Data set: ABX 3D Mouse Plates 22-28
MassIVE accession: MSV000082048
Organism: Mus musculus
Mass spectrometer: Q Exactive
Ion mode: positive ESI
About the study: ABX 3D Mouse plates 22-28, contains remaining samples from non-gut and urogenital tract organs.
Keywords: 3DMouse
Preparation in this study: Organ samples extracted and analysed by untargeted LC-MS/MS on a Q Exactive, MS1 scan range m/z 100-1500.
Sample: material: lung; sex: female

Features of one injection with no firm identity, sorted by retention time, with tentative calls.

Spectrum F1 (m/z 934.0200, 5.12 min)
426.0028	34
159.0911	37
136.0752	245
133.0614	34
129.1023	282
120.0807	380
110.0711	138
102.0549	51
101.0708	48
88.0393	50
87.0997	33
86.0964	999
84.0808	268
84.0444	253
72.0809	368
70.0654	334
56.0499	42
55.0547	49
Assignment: Small ions: 136.0752 C8H10NO+, 129.1023 C6H13N2O+, 120.0807 C8H10N+, 110.0711 C5H8N3+, 102.0549 C4H8NO2+, 88.0393 C3H6NO2+, 86.0964 C5H12N+, 84.0808 C5H10N+, 84.0444 C4H6NO+, 72.0809 C4H10N+, 70.0654 C4H8N+. Often a marker: 136.0752 (tyrosine immonium), 120.0807 (phenylalanine immonium), 86.0964 (leucine or isoleucine immonium); isomers are possible. Formula: undetermined. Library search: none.

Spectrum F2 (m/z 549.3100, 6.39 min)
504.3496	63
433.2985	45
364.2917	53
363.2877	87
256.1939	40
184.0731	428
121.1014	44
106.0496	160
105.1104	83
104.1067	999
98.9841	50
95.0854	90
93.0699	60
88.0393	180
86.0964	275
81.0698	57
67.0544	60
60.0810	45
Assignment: Small ions: 106.0496 C3H8NO3+, 104.1067 C5H14NO+, 95.0854 C7H11+, 93.0699 C7H9+, 88.0393 C3H6NO2+, 86.0964 C5H12N+, 81.0698 C6H9+, 67.0544 C5H7+. Often a marker: 104.1067 (choline); isomers are possible. Formula: undetermined. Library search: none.

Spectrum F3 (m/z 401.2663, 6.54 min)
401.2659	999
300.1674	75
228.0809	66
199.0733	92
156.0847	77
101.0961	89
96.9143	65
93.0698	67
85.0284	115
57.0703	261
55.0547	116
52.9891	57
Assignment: Small ions: 101.0961 C6H13O+, 93.0698 C7H9+, 85.0284 C4H5O2+, 57.0703 C4H9+, 55.0547 C4H7+. Tentative formulas, best first: C23H38NaO4+ (61% of fragment height). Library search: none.

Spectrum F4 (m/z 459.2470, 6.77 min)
459.2472	999	C21H41NaO7P+ (precursor)
356.3795	46
311.2557	374	C17H36NaO3+
274.9386	50
148.9971	653	C2H7NaO4P+
137.9798	50
121.1014	56	C9H13+
114.9422	48
86.1112	49
81.0700	65	C6H9+
69.0701	65	C5H9+
50.0189	38
Assignment: Ion C21H41NaO7P+, likely [M+Na]+ of C21H41O7P; structure open. A better scan would help confirm this. Confidence 0.90.
Candidates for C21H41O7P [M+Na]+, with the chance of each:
- 0.11 CCCCCCC=CCCCCCCCC(=O)OCC(O)COP(=O)(O)OCC (in silico)
- 0.03 CCCCCCC=CCCCCCCCC(=O)OCC(O)COP(=O)(OC)OC (in silico)
- 0.86 other

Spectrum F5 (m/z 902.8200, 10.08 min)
604.5400	166	C39H72O4+•
603.5292	999
265.2515	138	C18H33O+
135.1162	457	C10H15+
123.1161	173	C9H15+
121.1009	588	C9H13+
111.1166	300	C8H15+
109.1011	531	C8H13+
107.0854	330	C8H11+
97.1011	452	C7H13+
95.0854	784	C7H11+
93.0699	252	C7H9+
83.0855	884	C6H11+
81.0698	781	C6H9+
69.0701	978	C5H9+
67.0544	566	C5H7+
57.0703	142	C4H9+
55.0546	296	C4H7+
Assignment: The ion is C57H108NO6+. Confidence 1.00.
